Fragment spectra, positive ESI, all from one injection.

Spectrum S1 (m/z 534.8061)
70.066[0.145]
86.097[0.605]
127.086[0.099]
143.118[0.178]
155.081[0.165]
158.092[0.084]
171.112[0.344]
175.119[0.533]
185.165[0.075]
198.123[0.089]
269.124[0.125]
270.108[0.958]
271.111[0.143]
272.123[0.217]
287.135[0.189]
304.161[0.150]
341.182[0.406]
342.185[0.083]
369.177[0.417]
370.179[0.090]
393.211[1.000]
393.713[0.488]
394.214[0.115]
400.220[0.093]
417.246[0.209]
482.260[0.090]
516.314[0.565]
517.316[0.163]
By mass alone: 171.112 C8H15N2O2+, 158.092 C6H12N3O2+, 155.081 C7H11N2O2+, 143.118 C7H15N2O+, 127.086 C6H11N2O+. No formula scored well. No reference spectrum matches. RT = 3.5 min

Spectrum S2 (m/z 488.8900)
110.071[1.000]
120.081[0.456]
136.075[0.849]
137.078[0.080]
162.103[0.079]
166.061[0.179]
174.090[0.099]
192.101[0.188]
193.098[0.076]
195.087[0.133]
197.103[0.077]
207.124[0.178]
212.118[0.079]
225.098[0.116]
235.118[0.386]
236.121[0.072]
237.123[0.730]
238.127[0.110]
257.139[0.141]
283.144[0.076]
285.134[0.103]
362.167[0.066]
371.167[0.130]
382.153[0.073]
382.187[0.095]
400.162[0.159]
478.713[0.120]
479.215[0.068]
By mass alone: 110.071 C5H8N3+. No formula scored well. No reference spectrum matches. RT = 3.5 min

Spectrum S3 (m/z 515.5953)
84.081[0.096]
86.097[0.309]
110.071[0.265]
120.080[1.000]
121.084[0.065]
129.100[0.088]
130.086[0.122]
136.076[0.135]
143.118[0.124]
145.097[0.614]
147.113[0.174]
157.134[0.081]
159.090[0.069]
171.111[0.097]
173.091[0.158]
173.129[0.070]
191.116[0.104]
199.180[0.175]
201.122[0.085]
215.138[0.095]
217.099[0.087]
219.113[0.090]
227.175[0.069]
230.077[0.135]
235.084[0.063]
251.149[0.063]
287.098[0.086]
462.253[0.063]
By mass alone: 173.129 C8H17N2O2+, 173.091 C7H13N2O3+, 157.134 C8H17N2O+, 147.113 C6H15N2O2+, 145.097 C6H13N2O2+, 143.118 C7H15N2O+, 136.076 C8H10NO+, 110.071 C5H8N3+, 86.097 C5H12N+. No formula scored well. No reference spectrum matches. RT = 3.5 min

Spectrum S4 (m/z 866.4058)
120.081[0.061]
147.113[0.032] (C6H15N2O2+)
159.091[0.086] (C10H11N2+)
246.108[0.026] (C9H16N3O5+)
261.122[0.051] (C12H15N5O2+•)
263.102[0.058] (C13H15N2O4+)
288.168[0.022] (C12H18N9+)
316.165[0.029] (C17H22N3O3+)
320.125[0.042]
333.192[0.200] (C17H25N4O3+)
334.194[0.040]
375.167[0.020]
376.150[0.079]
403.162[0.025]
421.173[0.021]
433.172[0.089]
434.239[0.038]
491.261[0.129]
492.264[0.035]
506.225[0.028]
516.208[0.050]
534.219[0.064]
535.221[0.027]
606.286[0.042]
702.289[0.027]
753.356[0.032]
848.394[0.030] (C41H54N9O11+ loss of H2O)
866.405[1.000] (C41H56N9O12+ precursor)
Tentative composition C41H56N9O12+. RT = 3.5 min

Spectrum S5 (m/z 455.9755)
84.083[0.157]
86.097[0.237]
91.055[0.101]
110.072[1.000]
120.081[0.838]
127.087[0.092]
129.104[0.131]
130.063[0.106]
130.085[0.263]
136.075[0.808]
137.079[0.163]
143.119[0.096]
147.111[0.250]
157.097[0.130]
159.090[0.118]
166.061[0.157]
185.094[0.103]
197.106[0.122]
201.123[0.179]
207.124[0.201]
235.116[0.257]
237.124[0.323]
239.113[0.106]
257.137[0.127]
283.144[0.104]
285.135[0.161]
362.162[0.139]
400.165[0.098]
By mass alone: 157.097 C7H13N2O2+, 136.075 C8H10NO+, 127.087 C6H11N2O+. No formula scored well. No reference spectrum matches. RT = 3.5 min

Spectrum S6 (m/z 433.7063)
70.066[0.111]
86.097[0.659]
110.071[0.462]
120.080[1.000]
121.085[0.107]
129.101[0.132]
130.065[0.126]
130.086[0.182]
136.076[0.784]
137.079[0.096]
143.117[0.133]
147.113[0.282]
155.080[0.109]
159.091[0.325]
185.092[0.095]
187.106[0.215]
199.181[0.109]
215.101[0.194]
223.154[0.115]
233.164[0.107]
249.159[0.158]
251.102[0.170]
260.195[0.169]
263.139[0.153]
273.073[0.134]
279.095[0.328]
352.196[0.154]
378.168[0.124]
By mass alone: 159.091 C10H11N2+, 147.113 C6H15N2O2+, 136.076 C8H10NO+, 130.086 C6H12NO2+, 130.065 C9H8N+, 110.071 C5H8N3+, 70.066 C4H8N+. No formula scored well. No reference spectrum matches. RT = 3.5 min

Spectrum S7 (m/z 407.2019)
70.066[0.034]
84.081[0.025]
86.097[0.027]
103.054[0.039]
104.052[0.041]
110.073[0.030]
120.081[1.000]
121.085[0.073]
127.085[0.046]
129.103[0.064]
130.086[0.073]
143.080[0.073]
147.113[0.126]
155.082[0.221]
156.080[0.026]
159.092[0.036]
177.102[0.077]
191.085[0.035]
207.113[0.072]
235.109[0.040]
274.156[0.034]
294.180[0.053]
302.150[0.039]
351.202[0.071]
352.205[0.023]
By mass alone: 155.082 C7H11N2O2+, 147.113 C6H15N2O2+. No formula scored well. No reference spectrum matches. RT = 3.5 min

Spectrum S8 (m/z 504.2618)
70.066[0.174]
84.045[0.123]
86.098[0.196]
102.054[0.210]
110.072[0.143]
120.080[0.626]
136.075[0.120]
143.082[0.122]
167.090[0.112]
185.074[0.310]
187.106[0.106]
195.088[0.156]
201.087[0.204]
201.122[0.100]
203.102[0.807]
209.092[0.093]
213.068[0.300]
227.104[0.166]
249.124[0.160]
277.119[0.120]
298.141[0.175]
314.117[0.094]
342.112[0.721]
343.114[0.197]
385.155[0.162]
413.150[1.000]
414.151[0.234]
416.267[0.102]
By mass alone: 143.082 C6H11N2O2+, 102.054 C4H8NO2+, 84.045 C4H6NO+. No formula scored well. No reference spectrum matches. RT = 3.6 min

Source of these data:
Organism: Mus musculus
MS platform: impact
Run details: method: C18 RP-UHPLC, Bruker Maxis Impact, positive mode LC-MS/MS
Tags: GNPS, Metabolomics, mus musculus
Repository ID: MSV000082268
